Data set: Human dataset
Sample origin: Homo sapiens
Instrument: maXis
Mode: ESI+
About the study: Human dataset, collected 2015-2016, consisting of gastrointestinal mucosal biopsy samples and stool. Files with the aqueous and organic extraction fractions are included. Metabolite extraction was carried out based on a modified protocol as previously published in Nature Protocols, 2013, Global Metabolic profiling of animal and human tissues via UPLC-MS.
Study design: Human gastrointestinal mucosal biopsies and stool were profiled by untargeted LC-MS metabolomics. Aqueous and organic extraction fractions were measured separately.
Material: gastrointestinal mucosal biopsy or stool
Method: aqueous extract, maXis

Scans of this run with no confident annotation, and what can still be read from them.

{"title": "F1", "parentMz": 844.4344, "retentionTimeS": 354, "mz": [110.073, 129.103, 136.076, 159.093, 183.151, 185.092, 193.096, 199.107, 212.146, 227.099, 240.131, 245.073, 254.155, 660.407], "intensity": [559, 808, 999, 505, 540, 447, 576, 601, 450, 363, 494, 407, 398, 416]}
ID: Formula: undetermined. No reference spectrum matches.

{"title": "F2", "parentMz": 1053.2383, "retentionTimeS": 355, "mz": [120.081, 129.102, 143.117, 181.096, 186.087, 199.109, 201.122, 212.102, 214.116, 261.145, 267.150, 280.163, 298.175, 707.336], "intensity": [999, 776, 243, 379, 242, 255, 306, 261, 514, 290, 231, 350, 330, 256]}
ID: Formula: undetermined. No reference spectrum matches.

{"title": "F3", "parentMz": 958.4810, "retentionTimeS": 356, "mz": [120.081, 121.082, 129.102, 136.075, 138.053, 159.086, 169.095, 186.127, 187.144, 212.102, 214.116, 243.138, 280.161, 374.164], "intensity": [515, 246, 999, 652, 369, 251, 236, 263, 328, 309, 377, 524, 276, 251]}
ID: Formula: undetermined. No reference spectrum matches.
